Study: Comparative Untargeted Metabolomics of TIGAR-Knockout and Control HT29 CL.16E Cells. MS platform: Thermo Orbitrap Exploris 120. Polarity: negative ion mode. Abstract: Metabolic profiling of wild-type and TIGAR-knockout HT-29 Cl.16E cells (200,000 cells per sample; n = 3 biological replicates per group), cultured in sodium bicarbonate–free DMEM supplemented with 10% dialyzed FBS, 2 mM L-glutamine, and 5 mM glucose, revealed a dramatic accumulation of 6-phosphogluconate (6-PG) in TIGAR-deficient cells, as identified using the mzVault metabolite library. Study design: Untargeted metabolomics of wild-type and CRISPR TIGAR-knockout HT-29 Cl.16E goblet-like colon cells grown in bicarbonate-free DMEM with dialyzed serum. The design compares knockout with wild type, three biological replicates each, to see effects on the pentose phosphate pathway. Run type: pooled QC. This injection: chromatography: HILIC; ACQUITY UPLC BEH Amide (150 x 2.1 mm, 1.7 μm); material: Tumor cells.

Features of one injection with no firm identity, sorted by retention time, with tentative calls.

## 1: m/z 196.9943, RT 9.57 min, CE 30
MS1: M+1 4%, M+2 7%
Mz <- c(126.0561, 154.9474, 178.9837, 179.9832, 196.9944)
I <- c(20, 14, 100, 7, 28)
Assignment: Losses from the precursor: H2O to 178.9837, C3H6 to 154.9474. Tentative formulas, best first: C5H9O4S2-, score 0.60. The first would be C5H10O4S2 as [M-H]-. Under C5H9O4S2-: fragment formulas: 178.9837 C5H7O3S2-, 154.9474 C2H3O4S2-.

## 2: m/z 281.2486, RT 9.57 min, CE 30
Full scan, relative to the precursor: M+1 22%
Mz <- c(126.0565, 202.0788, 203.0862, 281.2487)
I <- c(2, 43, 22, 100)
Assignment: Ion C18H33O2-, likely [M-H]- of C18H34O2; structure open.

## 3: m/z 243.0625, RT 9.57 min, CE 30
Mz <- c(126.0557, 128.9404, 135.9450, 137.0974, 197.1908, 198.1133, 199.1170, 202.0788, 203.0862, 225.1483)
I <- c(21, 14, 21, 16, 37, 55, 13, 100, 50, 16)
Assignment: Ion formula probably C9H11N2O6-. This ion alone may not settle the call. Some main peaks are unassigned, so the spectrum may be mixed.

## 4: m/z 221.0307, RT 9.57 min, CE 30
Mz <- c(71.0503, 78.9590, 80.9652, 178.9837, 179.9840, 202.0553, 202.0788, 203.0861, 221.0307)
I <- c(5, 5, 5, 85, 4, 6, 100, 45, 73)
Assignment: Losses from the precursor: C3H6 to 178.9837.

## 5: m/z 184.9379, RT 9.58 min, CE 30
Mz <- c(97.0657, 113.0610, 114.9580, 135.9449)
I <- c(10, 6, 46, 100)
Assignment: No annotation. The spectrum may be mixed.

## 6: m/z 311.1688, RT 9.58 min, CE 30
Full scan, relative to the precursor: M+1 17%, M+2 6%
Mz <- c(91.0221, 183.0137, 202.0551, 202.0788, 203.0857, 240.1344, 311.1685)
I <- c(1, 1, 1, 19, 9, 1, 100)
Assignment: Ion formula probably C17H27O3S-.

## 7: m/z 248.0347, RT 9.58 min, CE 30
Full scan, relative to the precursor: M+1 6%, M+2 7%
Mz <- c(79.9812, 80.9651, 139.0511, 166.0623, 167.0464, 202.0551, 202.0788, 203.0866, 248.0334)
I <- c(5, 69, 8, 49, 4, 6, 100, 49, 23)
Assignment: Ion formula probably C7H10N3O5S-. Some main peaks are unassigned, so the spectrum may be mixed.

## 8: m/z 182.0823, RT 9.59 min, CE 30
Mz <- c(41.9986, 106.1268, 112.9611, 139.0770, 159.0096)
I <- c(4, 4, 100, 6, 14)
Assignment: Composition C9H12NO3-; not identified further. This ion alone may not settle the call. Some main peaks are unassigned, so the spectrum may be mixed. The spectrum may be mixed.

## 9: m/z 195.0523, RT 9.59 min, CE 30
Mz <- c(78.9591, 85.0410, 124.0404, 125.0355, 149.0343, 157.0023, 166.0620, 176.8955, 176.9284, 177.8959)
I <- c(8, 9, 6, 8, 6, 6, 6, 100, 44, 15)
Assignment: Small ions: 125.0355 C5H5N2O2-, 124.0404 C6H6NO2-, 85.0410 C3H5N2O-.

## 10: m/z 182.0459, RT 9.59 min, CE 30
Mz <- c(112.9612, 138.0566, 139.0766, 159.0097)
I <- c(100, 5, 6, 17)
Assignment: Ion formula probably C8H8NO4-. This ion alone may not settle the call. Some main peaks are unassigned, so the spectrum may be mixed. The spectrum may be mixed.

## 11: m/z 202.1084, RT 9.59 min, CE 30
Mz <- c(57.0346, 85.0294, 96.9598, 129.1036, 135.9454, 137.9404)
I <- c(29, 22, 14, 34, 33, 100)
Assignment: Ion formula probably C9H16NO4-. The spectrum may be mixed.

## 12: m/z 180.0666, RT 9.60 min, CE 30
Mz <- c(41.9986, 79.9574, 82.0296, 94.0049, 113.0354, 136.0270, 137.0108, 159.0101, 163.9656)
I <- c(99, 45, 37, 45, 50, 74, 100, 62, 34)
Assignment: Ion formula probably C9H10NO3-. The spectrum may be mixed.

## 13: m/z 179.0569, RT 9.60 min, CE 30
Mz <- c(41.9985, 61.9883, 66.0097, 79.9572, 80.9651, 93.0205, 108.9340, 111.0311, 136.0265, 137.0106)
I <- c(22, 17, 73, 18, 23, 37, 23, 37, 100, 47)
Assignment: Losses from the precursor: C3H6 to 137.0106. The spectrum may be mixed.

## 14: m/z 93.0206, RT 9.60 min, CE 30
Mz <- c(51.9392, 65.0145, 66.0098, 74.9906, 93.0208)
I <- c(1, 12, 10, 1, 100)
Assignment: Ion C3HN4-, likely [M-H]- of C3H2N4; structure open. The spectrum may be mixed.

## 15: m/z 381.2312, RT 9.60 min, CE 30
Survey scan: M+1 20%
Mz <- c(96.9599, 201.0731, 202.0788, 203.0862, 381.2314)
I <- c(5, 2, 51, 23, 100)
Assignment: Tentative formulas, best first: C18H37O6S-, score 0.53. The first would be C18H38O6S as [M-H]-.

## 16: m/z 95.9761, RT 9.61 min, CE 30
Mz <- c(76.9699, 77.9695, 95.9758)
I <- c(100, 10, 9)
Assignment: Likely inorganic or metal-containing ion. (p = 0.80) The spectrum may be mixed.

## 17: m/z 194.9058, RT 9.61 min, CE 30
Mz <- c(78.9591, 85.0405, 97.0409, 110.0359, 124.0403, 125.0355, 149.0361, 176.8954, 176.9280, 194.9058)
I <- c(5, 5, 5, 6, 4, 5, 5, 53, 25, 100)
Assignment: Likely inorganic or metal-containing ion. (p = 0.80)

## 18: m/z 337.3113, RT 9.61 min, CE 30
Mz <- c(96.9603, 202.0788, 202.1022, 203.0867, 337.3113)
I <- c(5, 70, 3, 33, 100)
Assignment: Composition C22H41O2-; not identified further. The spectrum may be mixed.

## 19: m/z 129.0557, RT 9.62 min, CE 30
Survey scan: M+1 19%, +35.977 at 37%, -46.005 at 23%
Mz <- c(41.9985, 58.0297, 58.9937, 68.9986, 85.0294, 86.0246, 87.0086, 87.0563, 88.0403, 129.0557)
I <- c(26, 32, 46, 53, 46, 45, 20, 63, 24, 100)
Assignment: Losses from the precursor: C3H6 to 87.0086. Small ions: 88.0403 C3H6NO2-, 87.0563 C3H7N2O-, 87.0086 C3H3O3-, 86.0246 C3H4NO2-, 85.0294 C4H5O2-, 58.0297 C2H4NO-.

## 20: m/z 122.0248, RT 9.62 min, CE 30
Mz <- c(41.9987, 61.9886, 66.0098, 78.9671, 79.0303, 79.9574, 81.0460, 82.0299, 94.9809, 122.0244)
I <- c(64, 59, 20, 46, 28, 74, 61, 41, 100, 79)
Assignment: Ion formula probably C6H4NO2-. The spectrum may be mixed.

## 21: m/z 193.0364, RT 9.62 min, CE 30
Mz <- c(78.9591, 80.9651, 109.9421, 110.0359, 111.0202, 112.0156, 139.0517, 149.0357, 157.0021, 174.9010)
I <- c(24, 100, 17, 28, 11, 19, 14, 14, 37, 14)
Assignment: Small ions: 111.0202 C4H3N2O2-, 110.0359 C4H4N3O-. The spectrum may be mixed.

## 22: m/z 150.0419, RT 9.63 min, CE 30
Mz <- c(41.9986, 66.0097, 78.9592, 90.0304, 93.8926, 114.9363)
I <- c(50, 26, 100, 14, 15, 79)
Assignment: Ion C5H4N5O-, likely [M-H]- of C5H5N5O; structure open. Some main peaks are unassigned, so the spectrum may be mixed.

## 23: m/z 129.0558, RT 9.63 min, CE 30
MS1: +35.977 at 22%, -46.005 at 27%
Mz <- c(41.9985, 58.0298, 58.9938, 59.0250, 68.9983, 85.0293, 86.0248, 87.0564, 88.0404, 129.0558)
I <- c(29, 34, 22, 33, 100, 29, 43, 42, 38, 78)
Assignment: Composition C6H9O3-; not identified further. Some main peaks are unassigned, so the spectrum may be mixed.

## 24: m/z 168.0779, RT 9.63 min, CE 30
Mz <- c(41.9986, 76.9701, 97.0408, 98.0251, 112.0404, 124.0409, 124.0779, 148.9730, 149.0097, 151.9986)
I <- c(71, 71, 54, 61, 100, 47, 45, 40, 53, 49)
label <- c("CNO-", NA, "C4H5N2O-", "C4H4NO2-", "C5H6NO2-", "C6H6NO2-", NA, NA, NA, NA)
Assignment: Ion C7H10N3O2-, likely [M-H]- of C7H11N3O2; structure open. (p = 0.85)

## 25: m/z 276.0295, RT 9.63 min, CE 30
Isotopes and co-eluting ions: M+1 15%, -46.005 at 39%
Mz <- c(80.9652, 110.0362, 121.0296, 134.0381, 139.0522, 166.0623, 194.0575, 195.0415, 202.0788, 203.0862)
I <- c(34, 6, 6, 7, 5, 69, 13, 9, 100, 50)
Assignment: Ion formula probably C8H10N3O6S-. Some main peaks are unassigned, so the spectrum may be mixed.

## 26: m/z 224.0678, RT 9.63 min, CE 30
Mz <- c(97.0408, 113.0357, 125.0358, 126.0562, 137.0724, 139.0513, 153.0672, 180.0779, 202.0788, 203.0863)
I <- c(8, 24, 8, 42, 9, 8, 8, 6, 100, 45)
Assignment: Ion formula probably C9H10N3O4-. Some main peaks are unassigned, so the spectrum may be mixed.

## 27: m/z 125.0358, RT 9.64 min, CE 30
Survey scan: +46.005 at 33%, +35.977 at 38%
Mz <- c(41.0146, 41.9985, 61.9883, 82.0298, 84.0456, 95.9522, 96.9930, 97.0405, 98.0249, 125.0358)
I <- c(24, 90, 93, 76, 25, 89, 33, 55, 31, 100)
label <- c(NA, "CNO-", NA, "C4H4NO-", NA, NA, NA, "C4H5N2O-", "C4H4NO2-", "C5H5N2O2- precursor")
Assignment: Composition C5H5N2O2-; not identified further. (p = 1.00)

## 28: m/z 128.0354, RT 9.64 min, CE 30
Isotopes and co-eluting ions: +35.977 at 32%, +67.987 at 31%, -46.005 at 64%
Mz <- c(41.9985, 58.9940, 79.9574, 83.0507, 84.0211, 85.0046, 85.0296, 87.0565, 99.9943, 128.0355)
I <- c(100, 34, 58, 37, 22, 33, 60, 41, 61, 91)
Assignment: Composition C5H6NO3-; not identified further.

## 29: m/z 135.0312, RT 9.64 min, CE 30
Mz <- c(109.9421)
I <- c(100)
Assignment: Ion formula probably C5H3N4O-. Some main peaks are unassigned, so the spectrum may be mixed. The spectrum may be mixed.

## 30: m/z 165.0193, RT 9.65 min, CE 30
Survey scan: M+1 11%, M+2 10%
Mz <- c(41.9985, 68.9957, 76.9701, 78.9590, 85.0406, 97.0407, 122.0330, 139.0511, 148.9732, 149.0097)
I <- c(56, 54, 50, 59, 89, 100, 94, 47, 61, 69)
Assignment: Ion C8H5O4-, likely [M-H]- of C8H6O4; structure open. Some main peaks are unassigned, so the spectrum may be mixed.
